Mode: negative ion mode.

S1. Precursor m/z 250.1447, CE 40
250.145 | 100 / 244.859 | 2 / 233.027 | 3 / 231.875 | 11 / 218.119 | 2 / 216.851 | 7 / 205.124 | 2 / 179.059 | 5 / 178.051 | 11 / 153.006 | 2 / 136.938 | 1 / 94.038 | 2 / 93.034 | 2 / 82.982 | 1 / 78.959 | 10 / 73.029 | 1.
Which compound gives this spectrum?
Neutral losses: CH4O to 218.119, CH3NO to 205.124. Formula: undetermined. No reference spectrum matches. RT 806 s.

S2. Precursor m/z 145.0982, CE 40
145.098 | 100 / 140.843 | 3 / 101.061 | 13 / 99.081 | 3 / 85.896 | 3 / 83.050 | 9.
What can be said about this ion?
Likely formula C6H14N2O2 ([M-H]-, ion C6H13N2O2-). The spectrum may be mixed. RT 807 s.
Chance of each structure for C6H14N2O2 [M-H]-: 21% 2-(hydrazinylmethyl)pentanoic acid, CCCC(CNN)C(=O)O | 4% 2-(hydrazinylmethyl)-3-methylbutanoic acid, CC(C)C(CNN)C(=O)O | 75% not listed
Peaks: 145.098 C6H13N2O2- precursor | 101.061 C5H9O2- loss of CH4N2 | 83.050 C5H7O- loss of CH6N2O

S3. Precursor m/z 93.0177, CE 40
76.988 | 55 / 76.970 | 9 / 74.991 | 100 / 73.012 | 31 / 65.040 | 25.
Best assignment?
Neutral losses: HF to 73.012. Formula: undetermined. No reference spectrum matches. The spectrum may be mixed. RT 809 s.

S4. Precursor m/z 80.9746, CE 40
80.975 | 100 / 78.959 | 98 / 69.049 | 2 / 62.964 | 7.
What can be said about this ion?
Likely inorganic or metal-containing ion. RT 809 s.

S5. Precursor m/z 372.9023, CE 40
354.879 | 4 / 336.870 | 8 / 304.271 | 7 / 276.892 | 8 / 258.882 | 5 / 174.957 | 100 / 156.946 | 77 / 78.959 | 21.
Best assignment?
Likely inorganic or metal-containing ion. RT 810 s.

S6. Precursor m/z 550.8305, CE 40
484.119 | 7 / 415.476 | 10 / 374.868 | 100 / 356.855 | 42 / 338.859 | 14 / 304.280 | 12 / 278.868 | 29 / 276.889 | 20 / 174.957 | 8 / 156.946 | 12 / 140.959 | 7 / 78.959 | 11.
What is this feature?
Likely inorganic or metal-containing ion. RT 810 s.

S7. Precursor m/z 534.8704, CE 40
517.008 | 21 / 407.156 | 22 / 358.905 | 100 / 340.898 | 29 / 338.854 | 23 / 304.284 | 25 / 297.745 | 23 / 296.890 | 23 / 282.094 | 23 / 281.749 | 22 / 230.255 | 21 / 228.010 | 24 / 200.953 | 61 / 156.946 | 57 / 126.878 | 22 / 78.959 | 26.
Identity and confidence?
Likely inorganic or metal-containing ion. RT 811 s.

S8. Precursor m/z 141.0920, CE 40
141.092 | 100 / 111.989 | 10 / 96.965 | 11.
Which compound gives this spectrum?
Composition C8H13O2-; not identified further. Possibly formed in the source. RT 811 s.

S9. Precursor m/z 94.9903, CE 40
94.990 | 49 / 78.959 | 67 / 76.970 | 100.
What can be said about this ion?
Tentative composition CH4O3P-. The spectrum may be mixed. RT 811 s.

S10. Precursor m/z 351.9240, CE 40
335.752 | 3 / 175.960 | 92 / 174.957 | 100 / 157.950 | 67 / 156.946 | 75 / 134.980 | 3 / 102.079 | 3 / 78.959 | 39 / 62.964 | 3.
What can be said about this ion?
Likely inorganic or metal-containing ion. RT 811 s.

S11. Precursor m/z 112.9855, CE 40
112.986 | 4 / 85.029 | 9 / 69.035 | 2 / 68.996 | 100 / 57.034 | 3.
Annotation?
Likely Trifluoroacetic acid, O=C(O)C(F)(F)F (C2HF3O2, [M-H]-). Likely class: Carboxylic acids and derivatives. RT 811 s.
Chance of each structure for C2HF3O2 [M-H]-: 82% Trifluoroacetic acid, O=C(O)C(F)(F)F | 18% not listed
Peaks: 112.986 C2F3O2- precursor | 68.996 CF3- loss of CO2

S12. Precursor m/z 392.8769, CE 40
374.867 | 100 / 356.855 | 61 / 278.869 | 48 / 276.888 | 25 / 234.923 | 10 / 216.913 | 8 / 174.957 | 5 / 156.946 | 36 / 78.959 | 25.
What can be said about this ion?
Likely inorganic or metal-containing ion. RT 811 s.

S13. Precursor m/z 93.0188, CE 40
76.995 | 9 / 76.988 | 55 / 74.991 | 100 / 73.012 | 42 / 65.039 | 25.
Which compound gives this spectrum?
Neutral losses: HF to 73.012. Formula: undetermined. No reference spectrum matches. The spectrum may be mixed. RT 812 s.

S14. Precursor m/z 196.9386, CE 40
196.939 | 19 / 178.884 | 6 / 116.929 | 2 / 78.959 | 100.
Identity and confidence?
Likely Medronic acid, O=P(O)(O)CP(=O)(O)O (CH6O6P2, [M+Na-2H]-). Another ion of the same compound would help confirm this. RT 812 s.
Peaks: 196.939 CH4NaO6P2- precursor | 78.959 O3P- metaphosphate

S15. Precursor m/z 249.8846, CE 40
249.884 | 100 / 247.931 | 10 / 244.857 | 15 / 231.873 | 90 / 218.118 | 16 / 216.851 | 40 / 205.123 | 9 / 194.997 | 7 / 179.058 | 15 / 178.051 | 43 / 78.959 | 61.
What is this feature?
Likely inorganic or metal-containing ion. The spectrum may be mixed. RT 812 s.

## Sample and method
Mass spectrometer: Thermo Q Exactive HF-X Orbitrap
Run type: pooled QC
Method: data-dependent MS/MS, negative mode
Run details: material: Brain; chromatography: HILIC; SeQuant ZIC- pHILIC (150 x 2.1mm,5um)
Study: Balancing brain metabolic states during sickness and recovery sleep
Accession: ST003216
